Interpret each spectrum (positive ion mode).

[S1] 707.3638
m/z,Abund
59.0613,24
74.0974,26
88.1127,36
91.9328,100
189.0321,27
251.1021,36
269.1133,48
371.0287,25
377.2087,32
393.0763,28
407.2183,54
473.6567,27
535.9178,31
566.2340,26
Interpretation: By mass alone: 88.1127 C5H14N+, 74.0974 C4H12N+, 59.0613 C2H7N2+. Retention 280 s.

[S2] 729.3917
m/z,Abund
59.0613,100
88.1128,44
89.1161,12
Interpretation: By mass alone: 88.1128 C5H14N+, 59.0613 C2H7N2+. Retention 287 s.

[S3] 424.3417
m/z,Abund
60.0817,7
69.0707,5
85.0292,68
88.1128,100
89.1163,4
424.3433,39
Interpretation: Composition C25H46NO4+; not identified further. Class: Fatty Acyls. A better scan would help confirm this. Retention 195 s.
Peak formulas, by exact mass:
60.0817 = C3H10N+
69.0707 = C5H9+
85.0292 = C4H5O2+
88.1128 = C5H14N+
424.3433 = precursor

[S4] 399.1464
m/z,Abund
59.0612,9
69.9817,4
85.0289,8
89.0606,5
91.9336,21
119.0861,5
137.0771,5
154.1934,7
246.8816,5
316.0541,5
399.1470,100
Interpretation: By mass alone: 119.0861 C9H11+, 89.0606 C4H9O2+, 85.0289 C4H5O2+, 59.0612 C2H7N2+. Often a marker: 89.0606 (polyethylene glycol unit); isomers are possible. Retention 265 s.

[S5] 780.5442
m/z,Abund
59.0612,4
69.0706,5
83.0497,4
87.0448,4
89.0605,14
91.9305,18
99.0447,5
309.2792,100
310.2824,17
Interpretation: Ion C40H78NO13+, likely [M+NH4]+ of C40H74O13; structure open. Retention 297 s.
Peak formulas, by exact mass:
69.0706 = C5H9+
83.0497 = C5H7O+
87.0448 = C4H7O2+
89.0605 = C4H9O2+
99.0447 = C5H7O2+
309.2792 = C20H37O2+

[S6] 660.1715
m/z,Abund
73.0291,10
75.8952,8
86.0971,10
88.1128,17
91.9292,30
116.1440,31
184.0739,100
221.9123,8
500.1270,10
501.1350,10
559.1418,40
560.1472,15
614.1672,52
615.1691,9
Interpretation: Precursor loses CH2O2 to 614.1672. By mass alone: 116.1440 C7H18N+, 88.1128 C5H14N+, 86.0971 C5H12N+, 73.0291 C3H5O2+. Retention 266 s.

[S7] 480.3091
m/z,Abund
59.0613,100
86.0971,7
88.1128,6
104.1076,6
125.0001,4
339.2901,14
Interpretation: Composition C23H47NO7P+; not identified further. Some main peaks are unassigned, so the spectrum may be mixed. Retention 256 s.

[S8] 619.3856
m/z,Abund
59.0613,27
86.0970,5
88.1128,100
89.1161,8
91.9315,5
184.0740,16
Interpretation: By mass alone: 88.1128 C5H14N+, 86.0970 C5H12N+, 59.0613 C2H7N2+. Retention 236 s.

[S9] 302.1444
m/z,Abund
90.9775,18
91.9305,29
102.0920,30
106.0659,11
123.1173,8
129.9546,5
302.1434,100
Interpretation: By mass alone: 123.1173 C9H15+, 106.0659 C7H8N+. Retention 303 s.

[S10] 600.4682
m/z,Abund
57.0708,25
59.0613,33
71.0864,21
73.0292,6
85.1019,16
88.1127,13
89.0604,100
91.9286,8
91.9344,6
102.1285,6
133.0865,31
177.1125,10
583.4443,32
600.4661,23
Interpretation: [M+NH4]+ of C30H62O10; probably Polidocanol, CCCCCCCCCCCCOCCOCCOCCOCCOCCOCCOCCOCCOCCO or a near isomer. Retention 226 s.
Peak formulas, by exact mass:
57.0708 = C4H9+
71.0864 = C5H11+
73.0292 = C3H5O2+
85.1019 = C6H13+
89.0604 = C4H9O2+
133.0865 = C6H13O3+
177.1125 = C8H17O4+
583.4443 = C30H63O10+ (loss of NH3)
600.4661 = precursor
Structure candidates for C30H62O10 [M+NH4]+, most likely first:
Polidocanol, CCCCCCCCCCCCOCCOCCOCCOCCOCCOCCOCCOCCOCCO (0.78)
none of these (0.22)

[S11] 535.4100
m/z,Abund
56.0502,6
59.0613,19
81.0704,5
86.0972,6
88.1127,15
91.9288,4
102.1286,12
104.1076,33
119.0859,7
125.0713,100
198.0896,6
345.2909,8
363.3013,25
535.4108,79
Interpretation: Ranked ion formulas (unconfirmed): C31H55N2O5+ 0.32. By mass alone: 119.0859 C9H11+, 104.1076 C5H14NO+, 102.1286 C6H16N+, 88.1127 C5H14N+, 86.0972 C5H12N+, 59.0613 C2H7N2+, 56.0502 C3H6N+. Often a marker: 104.1076 (choline); isomers are possible. Retention 240 s.

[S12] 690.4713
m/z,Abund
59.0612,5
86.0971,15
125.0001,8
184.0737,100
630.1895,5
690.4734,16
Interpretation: Tentatively the lipid PC 28:2;O (C36H68NO9P, [M+H]+). A better scan would help confirm this. Retention 302 s.
Peak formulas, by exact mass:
86.0971 = C5H12N+
125.0001 = C2H6O4P+
690.4734 = precursor

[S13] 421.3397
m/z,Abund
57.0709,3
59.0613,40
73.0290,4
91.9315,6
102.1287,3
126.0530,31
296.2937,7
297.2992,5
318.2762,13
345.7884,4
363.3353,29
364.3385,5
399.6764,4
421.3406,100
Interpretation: By mass alone: 102.1287 C6H16N+, 73.0290 C3H5O2+, 59.0613 C2H7N2+, 57.0709 C4H9+. Retention 228 s.

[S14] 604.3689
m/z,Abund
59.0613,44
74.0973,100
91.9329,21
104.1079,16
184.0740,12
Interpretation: By mass alone: 104.1079 C5H14NO+, 74.0973 C4H12N+, 59.0613 C2H7N2+. Often a marker: 104.1079 (choline); isomers are possible. Retention 234 s.

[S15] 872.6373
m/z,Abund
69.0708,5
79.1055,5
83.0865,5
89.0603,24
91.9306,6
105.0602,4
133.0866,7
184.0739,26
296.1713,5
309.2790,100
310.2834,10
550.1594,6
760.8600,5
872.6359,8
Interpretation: Ion C44H90NO15+, likely [M+NH4]+ of C44H86O15; structure open. Retention 293 s.
Peak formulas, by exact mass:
69.0708 = C5H9+
83.0865 = C6H11+
89.0603 = C4H9O2+
133.0866 = C6H13O3+
296.1713 = C12H26NO7+
309.2790 = C20H37O2+
872.6359 = precursor
Structure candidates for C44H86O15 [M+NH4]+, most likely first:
CCCCCCCCC=CCCCCCCCC(=O)OCCOCCOCCOCCOCCOCCOCCOCCOCCOCCOCCOCCOCCO (in silico) (0.20)
none of these (0.80)

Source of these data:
Sample origin: Homo sapiens
Instrument: Q-Exactive
Preparation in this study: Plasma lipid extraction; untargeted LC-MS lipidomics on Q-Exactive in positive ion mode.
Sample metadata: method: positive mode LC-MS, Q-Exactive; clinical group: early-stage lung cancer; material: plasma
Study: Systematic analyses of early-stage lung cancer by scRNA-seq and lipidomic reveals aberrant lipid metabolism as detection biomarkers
